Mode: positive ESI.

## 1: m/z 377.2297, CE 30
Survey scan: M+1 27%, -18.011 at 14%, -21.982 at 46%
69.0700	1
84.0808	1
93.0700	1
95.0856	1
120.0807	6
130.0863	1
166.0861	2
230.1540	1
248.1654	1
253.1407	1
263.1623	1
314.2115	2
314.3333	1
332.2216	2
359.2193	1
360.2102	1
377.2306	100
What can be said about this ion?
Neutral losses: H2O to 359.2193. Low-mass fragments fit 130.0863 C6H12NO2+, 120.0807 C8H10N+, 95.0856 C7H11+, 93.0700 C7H9+, 84.0808 C5H10N+, 69.0700 C5H9+. It comes off at 4.2 min.

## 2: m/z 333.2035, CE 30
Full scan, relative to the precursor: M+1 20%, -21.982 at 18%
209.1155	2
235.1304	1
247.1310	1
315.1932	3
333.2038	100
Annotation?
Tentative composition C18H30NaO4+. It comes off at 4.1 min.
Assigned peaks: m/z 333.2038 C18H30NaO4+ (precursor); m/z 315.1932 C18H28NaO3+ loss of H2O; m/z 247.1310 C13H20NaO3+ loss of C5H10O; m/z 235.1304 C12H20NaO3+ loss of C6H10O; m/z 209.1155 C10H18NaO3+ loss of C8H12O

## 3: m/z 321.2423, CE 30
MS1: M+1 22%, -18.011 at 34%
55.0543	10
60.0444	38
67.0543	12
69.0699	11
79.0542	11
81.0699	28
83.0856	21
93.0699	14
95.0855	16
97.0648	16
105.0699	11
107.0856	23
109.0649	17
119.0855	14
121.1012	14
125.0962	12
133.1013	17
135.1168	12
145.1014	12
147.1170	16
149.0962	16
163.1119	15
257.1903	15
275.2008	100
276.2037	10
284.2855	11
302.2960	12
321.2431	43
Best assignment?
Tentatively the lipid FA 18:4;O ethyl ester (C20H32O3, [M+H]+). It comes off at 4.1 min.
Assigned peaks: m/z 321.2431 C20H33O3+ (precursor); m/z 275.2008 C18H27O2+ loss of C2H6O; m/z 257.1903 C18H25O+ loss of C2H8O2; m/z 163.1119 C11H15O+ loss of C9H18O2; m/z 149.0962 C10H13O+ loss of C10H20O2; m/z 147.1170 C11H15+ loss of C9H18O3; m/z 145.1014 C11H13+ loss of C9H20O3; m/z 135.1168 C10H15+ loss of C10H18O3; m/z 133.1013 C10H13+ loss of C10H20O3; m/z 125.0962 C8H13O+ loss of C12H20O2; m/z 121.1012 C9H13+; m/z 119.0855 C9H11+; m/z 109.0649 C7H9O+; m/z 107.0856 C8H11+; m/z 105.0699 C8H9+; m/z 97.0648 C6H9O+; m/z 95.0855 C7H11+; m/z 93.0699 C7H9+; m/z 83.0856 C6H11+; m/z 81.0699 C6H9+; m/z 79.0542 C6H7+; m/z 69.0699 C5H9+; m/z 67.0543 C5H7+; m/z 55.0543 C4H7+

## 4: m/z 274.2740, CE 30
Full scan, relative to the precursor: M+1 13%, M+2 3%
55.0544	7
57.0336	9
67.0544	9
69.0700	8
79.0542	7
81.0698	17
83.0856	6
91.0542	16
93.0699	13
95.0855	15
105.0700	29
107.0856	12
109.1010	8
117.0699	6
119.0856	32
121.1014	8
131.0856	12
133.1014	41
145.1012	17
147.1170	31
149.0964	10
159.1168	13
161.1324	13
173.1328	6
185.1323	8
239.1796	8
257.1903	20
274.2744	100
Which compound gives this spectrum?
Likely formula C16H32O2 ([M+NH4]+, ion C16H36NO2+). It comes off at 4.2 min.

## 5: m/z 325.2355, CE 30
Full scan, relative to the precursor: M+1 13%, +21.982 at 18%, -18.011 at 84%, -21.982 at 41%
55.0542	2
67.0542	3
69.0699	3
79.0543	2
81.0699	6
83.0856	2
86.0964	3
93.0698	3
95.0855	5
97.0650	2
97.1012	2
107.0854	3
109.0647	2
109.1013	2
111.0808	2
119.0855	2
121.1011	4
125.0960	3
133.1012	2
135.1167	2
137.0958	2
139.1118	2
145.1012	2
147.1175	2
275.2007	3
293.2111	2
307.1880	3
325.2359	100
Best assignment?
Low-mass fragments fit 139.1118 C9H15O+, 137.0958 C9H13O+, 135.1167 C10H15+, 133.1012 C10H13+, 125.0960 C8H13O+, 121.1011 C9H13+, 119.0855 C9H11+, 111.0808 C7H11O+, 109.1013 C8H13+, 109.0647 C7H9O+, 107.0854 C8H11+, 97.1012 C7H13+, 97.0650 C6H9O+, 95.0855 C7H11+, 93.0698 C7H9+, 86.0964 C5H12N+, 83.0856 C6H11+, 81.0699 C6H9+, 79.0543 C6H7+, 69.0699 C5H9+, 67.0542 C5H7+, 55.0542 C4H7+. It comes off at 4.1 min.

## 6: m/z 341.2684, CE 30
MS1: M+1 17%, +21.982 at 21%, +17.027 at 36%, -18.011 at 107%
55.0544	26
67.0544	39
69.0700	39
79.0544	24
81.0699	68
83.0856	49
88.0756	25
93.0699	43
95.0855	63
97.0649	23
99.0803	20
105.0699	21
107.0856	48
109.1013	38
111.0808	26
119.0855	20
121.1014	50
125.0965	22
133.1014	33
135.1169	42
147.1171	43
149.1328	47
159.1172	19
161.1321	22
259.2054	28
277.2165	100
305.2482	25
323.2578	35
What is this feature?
Likely formula C20H36O4 ([M+H]+, ion C20H37O4+). It comes off at 4.2 min.
Structure candidates for C20H36O4 [M+H]+, most likely first: dimethyl (E)-octadec-9-enedioate, COC(=O)CCCCCCCC=CCCCCCCCC(=O)OC 0.43; none of these 0.57
Assigned peaks: m/z 323.2578 C20H35O3+ loss of H2O; m/z 305.2482 C20H33O2+ loss of 2 H2O; m/z 277.2165 C18H29O2+ loss of C2H8O2; m/z 259.2054 C18H27O+ loss of C2H10O3; m/z 161.1321 C12H17+ loss of C8H20O4; m/z 159.1172 C12H15+ loss of C8H22O4; m/z 149.1328 C11H17+ loss of C9H20O4; m/z 147.1171 C11H15+ loss of C9H22O4; m/z 135.1169 C10H15+; m/z 133.1014 C10H13+; m/z 125.0965 C8H13O+; m/z 121.1014 C9H13+; m/z 119.0855 C9H11+; m/z 111.0808 C7H11O+; m/z 109.1013 C8H13+; m/z 107.0856 C8H11+; m/z 105.0699 C8H9+; m/z 99.0803 C6H11O+; m/z 97.0649 C6H9O+; m/z 95.0855 C7H11+; m/z 93.0699 C7H9+; m/z 83.0856 C6H11+; m/z 81.0699 C6H9+; m/z 79.0544 C6H7+; m/z 69.0700 C5H9+; m/z 67.0544 C5H7+; m/z 55.0544 C4H7+

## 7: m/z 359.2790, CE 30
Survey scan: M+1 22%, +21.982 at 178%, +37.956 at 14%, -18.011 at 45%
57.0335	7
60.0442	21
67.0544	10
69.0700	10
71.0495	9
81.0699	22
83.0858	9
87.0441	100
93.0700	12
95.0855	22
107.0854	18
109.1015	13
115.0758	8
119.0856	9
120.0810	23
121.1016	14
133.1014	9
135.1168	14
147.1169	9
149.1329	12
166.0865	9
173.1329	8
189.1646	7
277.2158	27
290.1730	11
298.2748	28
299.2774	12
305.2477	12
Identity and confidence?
Neutral losses: 3 H2O to 305.2477. Low-mass fragments fit 173.1329 C13H17+, 149.1329 C11H17+, 147.1169 C11H15+, 135.1168 C10H15+, 133.1014 C10H13+, 121.1016 C9H13+, 120.0810 C8H10N+, 119.0856 C9H11+, 115.0758 C6H11O2+, 109.1015 C8H13+, 107.0854 C8H11+, 95.0855 C7H11+, 93.0700 C7H9+, 87.0441 C4H7O2+, 83.0858 C6H11+, 81.0699 C6H9+, 71.0495 C4H7O+, 69.0700 C5H9+, 67.0544 C5H7+, 60.0442 C2H6NO+, 57.0335 C3H5O+. It comes off at 4.2 min.

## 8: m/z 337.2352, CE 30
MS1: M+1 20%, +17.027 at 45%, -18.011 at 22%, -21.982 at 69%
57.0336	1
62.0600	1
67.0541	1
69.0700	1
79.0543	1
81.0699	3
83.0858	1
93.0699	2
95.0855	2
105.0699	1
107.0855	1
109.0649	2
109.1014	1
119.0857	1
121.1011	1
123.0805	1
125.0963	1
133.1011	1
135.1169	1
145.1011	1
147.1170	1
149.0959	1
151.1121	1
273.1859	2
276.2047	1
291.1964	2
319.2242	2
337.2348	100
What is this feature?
Tentative composition C18H34NaO4+. The call may need more than this one scan. It comes off at 4.2 min.
Assigned peaks: m/z 337.2348 C18H34NaO4+ (precursor); m/z 319.2242 C18H32NaO3+ loss of H2O; m/z 151.1121 C10H15O+ loss of C8H19NaO3; m/z 149.0959 C10H13O+ loss of C8H21NaO3; m/z 147.1170 C11H15+ loss of C7H19NaO4; m/z 145.1011 C11H13+ loss of C7H21NaO4; m/z 135.1169 C10H15+; m/z 133.1011 C10H13+; m/z 125.0963 C8H13O+; m/z 123.0805 C8H11O+; m/z 121.1011 C9H13+; m/z 119.0857 C9H11+; m/z 109.1014 C8H13+; m/z 109.0649 C7H9O+; m/z 107.0855 C8H11+; m/z 105.0699 C8H9+; m/z 95.0855 C7H11+; m/z 93.0699 C7H9+; m/z 83.0858 C6H11+; m/z 81.0699 C6H9+; m/z 79.0543 C6H7+; m/z 69.0700 C5H9+; m/z 67.0541 C5H7+; m/z 57.0336 C3H5O+

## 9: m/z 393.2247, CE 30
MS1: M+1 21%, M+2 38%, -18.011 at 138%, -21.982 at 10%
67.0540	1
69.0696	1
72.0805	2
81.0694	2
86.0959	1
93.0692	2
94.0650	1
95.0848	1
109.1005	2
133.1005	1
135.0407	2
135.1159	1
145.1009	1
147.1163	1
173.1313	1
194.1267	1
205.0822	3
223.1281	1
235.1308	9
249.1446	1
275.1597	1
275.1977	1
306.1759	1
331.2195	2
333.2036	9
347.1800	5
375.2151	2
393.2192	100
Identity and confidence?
Neutral losses: H2O to 375.2151, C2H4O2 to 333.2036. Low-mass fragments fit 147.1163 C11H15+, 145.1009 C11H13+, 94.0650 C6H8N+, 86.0959 C5H12N+, 81.0694 C6H9+, 72.0805 C4H10N+, 69.0696 C5H9+, 67.0540 C5H7+. It comes off at 4.1 min.

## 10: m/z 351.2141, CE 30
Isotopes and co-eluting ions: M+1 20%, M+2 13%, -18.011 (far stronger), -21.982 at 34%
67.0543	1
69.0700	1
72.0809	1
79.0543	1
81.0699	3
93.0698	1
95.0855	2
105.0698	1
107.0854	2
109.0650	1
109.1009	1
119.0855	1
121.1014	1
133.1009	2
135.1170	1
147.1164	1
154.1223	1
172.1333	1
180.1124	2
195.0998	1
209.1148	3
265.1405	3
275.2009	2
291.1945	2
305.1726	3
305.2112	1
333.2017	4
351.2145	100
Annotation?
Neutral losses: C2H6O to 305.1726. Low-mass fragments fit 172.1333 C9H18NO2+, 147.1164 C11H15+, 135.1170 C10H15+, 133.1009 C10H13+, 121.1014 C9H13+, 119.0855 C9H11+, 109.1009 C8H13+, 109.0650 C7H9O+, 107.0854 C8H11+, 105.0698 C8H9+, 95.0855 C7H11+, 93.0698 C7H9+, 81.0699 C6H9+, 79.0543 C6H7+, 72.0809 C4H10N+, 69.0700 C5H9+, 67.0543 C5H7+. It comes off at 4.2 min.

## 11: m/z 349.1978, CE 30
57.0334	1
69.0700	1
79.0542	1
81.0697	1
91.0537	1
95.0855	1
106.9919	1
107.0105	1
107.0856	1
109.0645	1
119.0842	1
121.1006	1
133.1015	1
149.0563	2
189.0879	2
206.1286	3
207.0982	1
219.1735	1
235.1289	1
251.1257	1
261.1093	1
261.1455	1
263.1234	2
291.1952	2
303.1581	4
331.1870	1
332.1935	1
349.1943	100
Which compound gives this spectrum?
Low-mass fragments fit 133.1015 C10H13+, 121.1006 C9H13+, 107.0856 C8H11+, 95.0855 C7H11+, 91.0537 C7H7+, 81.0697 C6H9+, 79.0542 C6H7+, 69.0700 C5H9+, 57.0334 C3H5O+. The spectrum may be mixed. It comes off at 4.2 min.

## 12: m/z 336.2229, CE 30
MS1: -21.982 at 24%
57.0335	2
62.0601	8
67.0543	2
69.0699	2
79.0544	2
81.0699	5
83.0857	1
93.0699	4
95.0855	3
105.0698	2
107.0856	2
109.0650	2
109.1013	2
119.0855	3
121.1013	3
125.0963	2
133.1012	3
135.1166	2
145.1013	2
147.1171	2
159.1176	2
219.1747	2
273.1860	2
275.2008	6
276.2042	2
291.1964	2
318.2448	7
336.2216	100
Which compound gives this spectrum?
Low-mass fragments fit 135.1166 C10H15+, 133.1012 C10H13+, 125.0963 C8H13O+, 121.1013 C9H13+, 119.0855 C9H11+, 109.1013 C8H13+, 109.0650 C7H9O+, 107.0856 C8H11+, 105.0698 C8H9+, 95.0855 C7H11+, 93.0699 C7H9+, 83.0857 C6H11+, 81.0699 C6H9+, 79.0544 C6H7+, 69.0699 C5H9+, 67.0543 C5H7+, 62.0601 C2H8NO+, 57.0335 C3H5O+. It comes off at 4.2 min.

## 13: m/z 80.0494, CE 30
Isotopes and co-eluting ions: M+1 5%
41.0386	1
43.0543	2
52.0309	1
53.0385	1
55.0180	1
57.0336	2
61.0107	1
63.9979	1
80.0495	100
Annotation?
Tentative composition C5H6N+. It comes off at 4.1 min.

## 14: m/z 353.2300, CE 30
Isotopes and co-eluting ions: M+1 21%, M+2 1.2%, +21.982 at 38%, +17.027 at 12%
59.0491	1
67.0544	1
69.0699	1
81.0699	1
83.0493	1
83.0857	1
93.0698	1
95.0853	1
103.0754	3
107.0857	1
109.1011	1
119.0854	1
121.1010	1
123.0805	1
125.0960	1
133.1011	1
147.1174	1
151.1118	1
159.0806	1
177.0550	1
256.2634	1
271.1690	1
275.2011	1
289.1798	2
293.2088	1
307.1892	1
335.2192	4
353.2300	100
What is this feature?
Tentative composition C18H34NaO5+. This ion alone may not settle the call. It comes off at 4.2 min.
Assigned peaks: m/z 353.2300 C18H34NaO5+ (precursor); m/z 335.2192 C18H32NaO4+ loss of H2O; m/z 307.1892 C16H28NaO4+ loss of C2H6O; m/z 293.2088 C16H30NaO3+ loss of C2H4O2; m/z 275.2011 C18H27O2+ loss of H7NaO3; m/z 159.0806 C11H11O+ loss of C7H23NaO4; m/z 151.1118 C10H15O+; m/z 147.1174 C11H15+; m/z 133.1011 C10H13+; m/z 125.0960 C8H13O+; m/z 123.0805 C8H11O+; m/z 121.1010 C9H13+; m/z 119.0854 C9H11+; m/z 109.1011 C8H13+; m/z 107.0857 C8H11+; m/z 103.0754 C5H11O2+; m/z 95.0853 C7H11+; m/z 93.0698 C7H9+; m/z 83.0857 C6H11+; m/z 83.0493 C5H7O+; m/z 81.0699 C6H9+; m/z 69.0699 C5H9+; m/z 67.0544 C5H7+; m/z 59.0491 C3H7O+

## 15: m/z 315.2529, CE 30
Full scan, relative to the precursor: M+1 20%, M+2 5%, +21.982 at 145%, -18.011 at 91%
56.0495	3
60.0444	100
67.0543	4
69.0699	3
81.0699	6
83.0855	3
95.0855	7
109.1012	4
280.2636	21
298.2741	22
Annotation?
Ion formula C18H35O4+; adduct and structure open. This ion alone may not settle the call. Much of the strong signal is not assigned to this ion. It comes off at 4.2 min.

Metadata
Organism or sample type: Medicago sativa (alfalfa silage)
MS platform: Thermo Orbitrap Exploris 120
Run details: material: alfalfa silage; treatment: Lactiplantibacillus plantarum BX62 inoculation; method: positive mode; chromatography: Reversed phase; Phenomenex Kinetex HILIC (50 x 2.1 mm, 2.6 μm); factor: BX62 inoculation
Title: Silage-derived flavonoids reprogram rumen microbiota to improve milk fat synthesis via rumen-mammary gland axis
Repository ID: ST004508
